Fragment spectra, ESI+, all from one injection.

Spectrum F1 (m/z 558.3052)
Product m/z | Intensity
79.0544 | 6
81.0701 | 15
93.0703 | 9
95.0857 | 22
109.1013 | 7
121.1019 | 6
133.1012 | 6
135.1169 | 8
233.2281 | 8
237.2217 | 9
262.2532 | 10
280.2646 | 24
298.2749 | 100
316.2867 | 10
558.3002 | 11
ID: By mass alone: 135.1169 C10H15+, 133.1012 C10H13+, 121.1019 C9H13+, 109.1013 C8H13+, 95.0857 C7H11+, 93.0703 C7H9+, 81.0701 C6H9+, 79.0544 C6H7+. Elutes at 265 s.

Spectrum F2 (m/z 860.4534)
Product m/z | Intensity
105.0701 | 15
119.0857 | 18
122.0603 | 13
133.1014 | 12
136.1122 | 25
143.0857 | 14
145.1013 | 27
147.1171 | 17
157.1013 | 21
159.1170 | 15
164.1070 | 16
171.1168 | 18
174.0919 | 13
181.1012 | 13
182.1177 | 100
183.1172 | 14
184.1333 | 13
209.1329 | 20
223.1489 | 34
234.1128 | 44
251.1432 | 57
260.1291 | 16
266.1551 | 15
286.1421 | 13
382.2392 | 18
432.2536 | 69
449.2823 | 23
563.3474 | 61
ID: By mass alone: 171.1168 C13H15+, 164.1070 C10H14NO+, 159.1170 C12H15+, 157.1013 C12H13+, 147.1171 C11H15+, 145.1013 C11H13+, 143.0857 C11H11+, 136.1122 C9H14N+, 133.1014 C10H13+, 122.0603 C7H8NO+, 119.0857 C9H11+, 105.0701 C8H9+. Elutes at 271 s.

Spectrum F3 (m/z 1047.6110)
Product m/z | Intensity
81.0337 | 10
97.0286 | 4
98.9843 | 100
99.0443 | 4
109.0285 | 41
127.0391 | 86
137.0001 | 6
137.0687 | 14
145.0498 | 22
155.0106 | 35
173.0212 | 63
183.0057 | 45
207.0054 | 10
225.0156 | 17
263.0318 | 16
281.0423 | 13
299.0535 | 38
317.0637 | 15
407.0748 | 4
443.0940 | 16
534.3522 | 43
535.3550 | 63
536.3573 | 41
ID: By mass alone: 145.0498 C6H9O4+, 127.0391 C6H7O3+, 109.0285 C6H5O2+, 81.0337 C5H5O+. Elutes at 310 s.

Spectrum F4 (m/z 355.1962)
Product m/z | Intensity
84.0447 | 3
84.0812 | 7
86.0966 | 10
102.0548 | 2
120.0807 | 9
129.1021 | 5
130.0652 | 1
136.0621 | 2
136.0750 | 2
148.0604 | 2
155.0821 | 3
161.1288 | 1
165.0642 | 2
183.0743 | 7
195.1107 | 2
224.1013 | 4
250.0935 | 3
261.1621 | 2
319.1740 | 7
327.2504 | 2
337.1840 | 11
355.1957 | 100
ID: Ion formula probably C14H28N4NaO5+. (p = 0.73). Elutes at 176 s.
Peak formulas, by exact mass: m/z 84.0447 C4H6NO+ | m/z 84.0812 C5H10N+ | m/z 86.0966 C5H12N+ | m/z 102.0548 C4H8NO2+ | m/z 120.0807 C8H10N+ | m/z 129.1021 C6H13N2O+ | m/z 130.0652 C9H8N+ | m/z 136.0750 C8H10NO+ | m/z 148.0604 C5H10NO4+ | m/z 155.0821 C7H11N2O2+ | m/z 161.1288 C7H17N2O2+ | m/z 165.0642 C6H10N2NaO2+ | m/z 183.0743 C6H12N2NaO3+ | m/z 195.1107 C8H16N2NaO2+ | m/z 224.1013 C8H15N3NaO3+ | m/z 337.1840 C14H26N4NaO4+ (loss of H2O) | m/z 355.1957 C14H28N4NaO5+ precursor

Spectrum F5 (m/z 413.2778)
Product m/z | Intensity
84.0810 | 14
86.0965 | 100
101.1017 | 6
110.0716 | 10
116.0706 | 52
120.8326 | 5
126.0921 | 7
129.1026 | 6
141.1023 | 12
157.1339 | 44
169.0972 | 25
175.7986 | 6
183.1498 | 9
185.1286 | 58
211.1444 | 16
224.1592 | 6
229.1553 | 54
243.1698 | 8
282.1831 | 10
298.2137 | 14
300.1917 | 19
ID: Tentatively CCC(C)C(N)C(=O)NC(CC(C)C)C(=O)NC(C)C(=O)N1CCCC1C(=O)O or a related isomer (C20H36N4O5, [M+H]+). (p = 0.51). Elutes at 151 s.
Peak formulas, by exact mass: m/z 84.0810 C5H10N+ | m/z 86.0965 C5H12N+ | m/z 110.0716 C5H8N3+ | m/z 116.0706 C5H10NO2+ | m/z 126.0921 C7H12NO+ | m/z 129.1026 C6H13N2O+ | m/z 141.1023 C7H13N2O+ | m/z 157.1339 C8H17N2O+ | m/z 169.0972 C8H13N2O2+ | m/z 183.1498 C10H19N2O+ | m/z 185.1286 C9H17N2O2+ | m/z 211.1444 C11H19N2O2+ | m/z 229.1553 C11H21N2O3+ | m/z 243.1698 C12H23N2O3+ | m/z 298.2137 C15H28N3O3+ | m/z 300.1917 C14H26N3O4+

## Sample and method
Sample origin: Bacillus subtilis
Instrument: Q Exactive
Preparation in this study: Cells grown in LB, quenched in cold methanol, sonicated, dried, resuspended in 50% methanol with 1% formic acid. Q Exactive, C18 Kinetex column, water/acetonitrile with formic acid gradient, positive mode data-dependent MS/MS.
Study design: Bacillus subtilis variants recovered before (pre-ST) and after (post-ST) coculture with the soil fungus Setophoma terrestris were profiled by LC-MS/MS. The study asks how the metabolome changed, notably lipopeptides, and what drives the gain of antifungal activity. Many runs here (Bsub4_N) are bioactivity-guided fractions.
Dataset: Bacillus-Fungus interaction IV
Repository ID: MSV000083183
